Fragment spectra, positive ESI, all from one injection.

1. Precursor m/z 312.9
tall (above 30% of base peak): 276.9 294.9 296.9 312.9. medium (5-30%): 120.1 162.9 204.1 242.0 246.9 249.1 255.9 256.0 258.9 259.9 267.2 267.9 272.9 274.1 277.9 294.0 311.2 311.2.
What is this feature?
Reads as inorganic or metal-containing ion. RT 646 s.

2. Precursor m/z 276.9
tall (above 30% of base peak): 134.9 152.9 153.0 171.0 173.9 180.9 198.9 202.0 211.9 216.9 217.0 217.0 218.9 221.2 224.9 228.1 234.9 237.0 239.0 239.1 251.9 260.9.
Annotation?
Reads as inorganic or metal-containing ion. RT 723 s.

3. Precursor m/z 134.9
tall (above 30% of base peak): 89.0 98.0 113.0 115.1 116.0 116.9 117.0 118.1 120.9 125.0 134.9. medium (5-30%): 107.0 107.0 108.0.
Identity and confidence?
Reads as inorganic or metal-containing ion. RT 772 s.

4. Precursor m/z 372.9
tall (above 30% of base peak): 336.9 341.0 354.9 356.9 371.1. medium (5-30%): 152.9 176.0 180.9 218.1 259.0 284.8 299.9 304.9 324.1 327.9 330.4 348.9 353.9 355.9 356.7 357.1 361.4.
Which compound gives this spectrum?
Reads as inorganic or metal-containing ion. RT 790 s.

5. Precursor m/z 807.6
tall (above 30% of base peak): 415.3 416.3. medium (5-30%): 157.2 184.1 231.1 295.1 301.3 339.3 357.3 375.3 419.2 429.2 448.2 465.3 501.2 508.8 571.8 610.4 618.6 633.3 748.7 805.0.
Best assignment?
Ion formula probably C48H80NaO8+. A better scan would help confirm this. RT 1762 s.

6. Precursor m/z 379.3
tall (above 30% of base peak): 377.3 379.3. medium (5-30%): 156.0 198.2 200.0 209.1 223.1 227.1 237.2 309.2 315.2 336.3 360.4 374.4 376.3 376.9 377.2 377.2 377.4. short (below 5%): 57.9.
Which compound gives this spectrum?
Ion formula probably C21H40NaO4+. Another ion of the same compound would help confirm this. RT 2549 s.

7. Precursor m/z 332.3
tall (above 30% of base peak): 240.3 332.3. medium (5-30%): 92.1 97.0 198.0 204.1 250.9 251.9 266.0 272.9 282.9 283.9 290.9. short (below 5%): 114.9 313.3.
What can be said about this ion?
Ion formula probably C23H42N+. A better scan would help confirm this. RT 2627 s.

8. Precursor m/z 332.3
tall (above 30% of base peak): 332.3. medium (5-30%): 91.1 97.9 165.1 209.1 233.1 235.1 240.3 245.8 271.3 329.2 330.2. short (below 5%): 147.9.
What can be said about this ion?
Ion formula probably C23H42N+. RT 2628 s.

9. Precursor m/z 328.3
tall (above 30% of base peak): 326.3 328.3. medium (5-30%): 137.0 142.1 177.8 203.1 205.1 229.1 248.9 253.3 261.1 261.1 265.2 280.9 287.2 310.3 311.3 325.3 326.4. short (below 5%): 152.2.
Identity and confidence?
Ion formula probably C20H42NO2+. RT 2644 s.

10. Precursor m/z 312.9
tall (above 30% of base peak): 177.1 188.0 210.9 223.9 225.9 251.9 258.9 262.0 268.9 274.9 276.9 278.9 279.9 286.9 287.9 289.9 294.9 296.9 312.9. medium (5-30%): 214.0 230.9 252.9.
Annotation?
Reads as inorganic or metal-containing ion. RT 2925 s.

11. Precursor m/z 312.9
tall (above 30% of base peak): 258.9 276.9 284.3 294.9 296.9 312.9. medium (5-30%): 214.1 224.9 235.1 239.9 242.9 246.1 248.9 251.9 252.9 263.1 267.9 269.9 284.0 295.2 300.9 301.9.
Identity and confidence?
Reads as inorganic or metal-containing ion. RT 2941 s.

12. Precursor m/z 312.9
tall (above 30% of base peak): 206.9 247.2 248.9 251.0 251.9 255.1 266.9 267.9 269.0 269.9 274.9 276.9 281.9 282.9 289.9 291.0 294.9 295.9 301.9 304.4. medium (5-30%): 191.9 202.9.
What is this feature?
Reads as inorganic or metal-containing ion. RT 2943 s.

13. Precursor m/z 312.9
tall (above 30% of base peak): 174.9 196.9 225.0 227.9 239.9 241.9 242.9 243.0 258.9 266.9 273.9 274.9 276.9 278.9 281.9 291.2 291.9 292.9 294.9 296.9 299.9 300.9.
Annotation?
Reads as inorganic or metal-containing ion. RT 2968 s.

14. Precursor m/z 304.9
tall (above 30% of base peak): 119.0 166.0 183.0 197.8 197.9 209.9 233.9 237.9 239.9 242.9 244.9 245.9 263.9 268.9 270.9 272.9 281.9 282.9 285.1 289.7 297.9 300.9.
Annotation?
Reads as inorganic or metal-containing ion. RT 2972 s.

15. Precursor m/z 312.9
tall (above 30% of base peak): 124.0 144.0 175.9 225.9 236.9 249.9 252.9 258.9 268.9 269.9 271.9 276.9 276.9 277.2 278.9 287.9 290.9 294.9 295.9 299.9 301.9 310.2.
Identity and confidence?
Reads as inorganic or metal-containing ion. RT 2976 s.

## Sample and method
Source: Mus musculus
Instrument: maXis
Material: feces
Data set: Autism MIA mouse model 20140808
